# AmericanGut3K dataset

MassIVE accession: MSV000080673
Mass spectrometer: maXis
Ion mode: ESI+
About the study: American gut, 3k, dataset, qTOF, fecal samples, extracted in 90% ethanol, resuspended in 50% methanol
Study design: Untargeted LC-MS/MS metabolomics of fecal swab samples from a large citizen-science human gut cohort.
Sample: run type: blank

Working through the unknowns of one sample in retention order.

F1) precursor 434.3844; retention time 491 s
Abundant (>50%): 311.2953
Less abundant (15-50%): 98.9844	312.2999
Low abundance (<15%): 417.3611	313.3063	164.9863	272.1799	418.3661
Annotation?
Composition C24H52NO5+; not identified further. Much of the strong signal is not assigned to this ion.

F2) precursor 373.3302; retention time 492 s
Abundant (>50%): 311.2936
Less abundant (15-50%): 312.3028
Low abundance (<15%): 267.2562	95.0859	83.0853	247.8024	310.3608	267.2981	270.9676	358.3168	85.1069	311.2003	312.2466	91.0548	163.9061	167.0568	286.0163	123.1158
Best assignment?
Fragments: 311.2936 C20H39O2+, 95.0859 C7H11+, 91.0548 C7H7+, 83.0853 C6H11+. Ion formula probably C22H45O4+. Estimated probability 0.69.
Structure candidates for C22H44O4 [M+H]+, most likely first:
2-(2-hydroxyethoxy)ethyl octadecanoate, CCCCCCCCCCCCCCCCCC(=O)OCCOCCO 0.38
2-(2-hydroxyethoxy)ethyl 16-methylheptadecanoate, CC(C)CCCCCCCCCCCCCCC(=O)OCCOCCO 0.08
2-(2-hydroxyethoxy)ethyl 2-octyldecanoate, CCCCCCCCC(CCCCCCCC)C(=O)OCCOCCO 0.04
something else 0.50

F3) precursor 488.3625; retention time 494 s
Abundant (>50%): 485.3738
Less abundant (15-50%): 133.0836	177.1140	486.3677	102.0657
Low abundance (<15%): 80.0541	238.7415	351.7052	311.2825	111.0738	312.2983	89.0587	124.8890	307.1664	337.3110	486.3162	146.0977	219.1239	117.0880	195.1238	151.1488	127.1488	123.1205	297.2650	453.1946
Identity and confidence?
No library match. No formula scored well. Fragments with one fitting formula: 151.1488 C11H19+, 127.1488 C9H19+, 102.0657 C3H8N3O+, 89.0587 C4H9O2+.

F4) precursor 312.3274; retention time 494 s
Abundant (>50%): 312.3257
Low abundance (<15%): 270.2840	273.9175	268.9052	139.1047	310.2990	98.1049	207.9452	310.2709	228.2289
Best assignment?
Ion formula probably C20H42NO+. This scan alone may not settle the call.

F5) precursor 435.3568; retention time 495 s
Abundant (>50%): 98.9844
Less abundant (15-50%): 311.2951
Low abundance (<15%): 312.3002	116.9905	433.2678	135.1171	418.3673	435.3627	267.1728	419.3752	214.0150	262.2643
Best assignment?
Ion C24H52O4P+, likely [M+H]+ of C24H51O4P; structure open. Class: Organic phosphoric acids and derivatives. This scan alone may not settle the call. Estimated probability 0.76.
Structure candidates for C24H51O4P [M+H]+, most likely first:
Tris(2-ethylhexyl)phosphate, CCCCC(CC)COP(=O)(OCC(CC)CCCC)OCC(CC)CCCC 0.31
trioctyl phosphate, CCCCCCCCOP(=O)(OCCCCCCCC)OCCCCCCCC 0.03
something else 0.66

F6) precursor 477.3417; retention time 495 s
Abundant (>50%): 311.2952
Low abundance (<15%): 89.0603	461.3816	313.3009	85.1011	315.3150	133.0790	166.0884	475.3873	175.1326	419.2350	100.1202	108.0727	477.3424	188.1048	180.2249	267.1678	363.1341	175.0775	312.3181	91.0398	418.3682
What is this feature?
Ion formula probably C25H49O8+. This scan alone may not settle the call. Estimated probability 0.76.

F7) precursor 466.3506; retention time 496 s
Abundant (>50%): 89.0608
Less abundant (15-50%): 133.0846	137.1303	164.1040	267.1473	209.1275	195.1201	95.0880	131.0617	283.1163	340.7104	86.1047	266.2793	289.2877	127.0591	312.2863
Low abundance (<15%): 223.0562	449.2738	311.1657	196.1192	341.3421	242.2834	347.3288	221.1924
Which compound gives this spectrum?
Ion formula probably C27H48NO5+. This scan alone may not settle the call.

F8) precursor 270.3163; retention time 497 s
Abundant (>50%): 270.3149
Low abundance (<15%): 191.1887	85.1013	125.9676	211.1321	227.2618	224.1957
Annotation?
Ion formula probably C18H40N+.

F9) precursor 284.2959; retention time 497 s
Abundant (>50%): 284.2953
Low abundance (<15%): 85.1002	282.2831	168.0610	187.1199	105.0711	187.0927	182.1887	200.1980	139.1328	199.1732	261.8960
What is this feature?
Ion formula probably C18H38NO+.

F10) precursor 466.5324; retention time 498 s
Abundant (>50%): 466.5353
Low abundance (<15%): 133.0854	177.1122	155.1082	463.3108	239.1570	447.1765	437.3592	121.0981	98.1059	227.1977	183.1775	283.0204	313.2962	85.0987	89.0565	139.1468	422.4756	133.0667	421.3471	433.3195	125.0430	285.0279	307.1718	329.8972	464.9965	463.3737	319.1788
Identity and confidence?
Ion formula probably C32H68N+. This scan alone may not settle the call.

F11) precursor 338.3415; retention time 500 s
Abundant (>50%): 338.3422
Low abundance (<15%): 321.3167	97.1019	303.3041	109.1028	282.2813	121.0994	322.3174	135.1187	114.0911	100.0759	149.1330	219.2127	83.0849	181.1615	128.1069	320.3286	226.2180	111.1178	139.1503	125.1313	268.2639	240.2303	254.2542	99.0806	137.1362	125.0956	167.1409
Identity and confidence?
Composition C22H44NO+; not identified further. This scan alone may not settle the call.

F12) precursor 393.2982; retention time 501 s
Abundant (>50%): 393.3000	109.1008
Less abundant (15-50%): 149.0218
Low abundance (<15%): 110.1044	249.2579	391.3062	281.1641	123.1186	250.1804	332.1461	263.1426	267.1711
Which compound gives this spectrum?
Ion C24H41O4+, likely [M+H]+ of C24H40O4; structure open. This scan alone may not settle the call. Estimated probability 0.74.
Structure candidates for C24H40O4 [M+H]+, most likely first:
ChenoDeoxyCholic acid, CC(CCC(=O)O)C1CCC2C3C(O)CC4CC(O)CCC4(C)C3CCC12C 0.15
something else 0.85

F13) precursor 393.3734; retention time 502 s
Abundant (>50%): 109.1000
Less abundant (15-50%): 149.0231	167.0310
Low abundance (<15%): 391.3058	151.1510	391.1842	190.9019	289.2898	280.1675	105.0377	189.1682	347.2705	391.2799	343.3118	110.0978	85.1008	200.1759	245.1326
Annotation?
Ion formula probably C26H49O2+. This scan alone may not settle the call. Estimated probability 0.84.

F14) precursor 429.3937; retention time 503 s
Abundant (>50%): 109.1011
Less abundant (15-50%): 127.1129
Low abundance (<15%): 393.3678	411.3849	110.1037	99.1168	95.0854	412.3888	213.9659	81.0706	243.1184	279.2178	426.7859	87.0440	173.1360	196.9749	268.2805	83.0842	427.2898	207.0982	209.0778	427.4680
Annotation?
Composition C26H53O4+; not identified further. This scan alone may not settle the call. Estimated probability 0.91.

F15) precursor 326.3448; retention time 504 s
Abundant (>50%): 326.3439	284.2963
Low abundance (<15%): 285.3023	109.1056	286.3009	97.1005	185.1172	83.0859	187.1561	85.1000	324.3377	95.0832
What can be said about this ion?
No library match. No formula scored well. Neutral losses: C3H6 to 284.2963. Fragments with one fitting formula: 97.1005 C7H13+, 85.1000 C6H13+, 83.0859 C6H11+.

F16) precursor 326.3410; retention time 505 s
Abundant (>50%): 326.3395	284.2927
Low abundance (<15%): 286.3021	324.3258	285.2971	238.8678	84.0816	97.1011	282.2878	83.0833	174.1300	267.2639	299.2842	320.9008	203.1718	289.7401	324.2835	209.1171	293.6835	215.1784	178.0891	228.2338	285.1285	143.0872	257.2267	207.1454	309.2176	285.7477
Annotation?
Peaks explained: 284.2927 C18H38NO+, 97.1011 C7H13+, 84.0816 C5H10N+. Ion formula probably C21H44NO+. Estimated probability 0.81.

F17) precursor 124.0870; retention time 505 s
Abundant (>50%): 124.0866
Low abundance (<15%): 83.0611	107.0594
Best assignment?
Composition C6H10N3+; not identified further. Class: Diazines. This scan alone may not settle the call. Estimated probability 0.97.

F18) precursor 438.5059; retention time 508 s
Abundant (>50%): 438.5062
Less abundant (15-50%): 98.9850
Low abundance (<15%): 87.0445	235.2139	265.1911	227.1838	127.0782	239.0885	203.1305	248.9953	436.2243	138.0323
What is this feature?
Likely inorganic or metal-containing ion. This scan alone may not settle the call. Estimated probability 0.66.

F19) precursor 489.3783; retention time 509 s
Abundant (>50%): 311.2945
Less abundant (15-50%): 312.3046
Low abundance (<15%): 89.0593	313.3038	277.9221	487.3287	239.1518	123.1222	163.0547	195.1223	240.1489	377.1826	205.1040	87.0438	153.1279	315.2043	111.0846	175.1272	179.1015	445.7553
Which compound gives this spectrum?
Composition C27H53O7+; not identified further. This scan alone may not settle the call. Estimated probability 0.96.
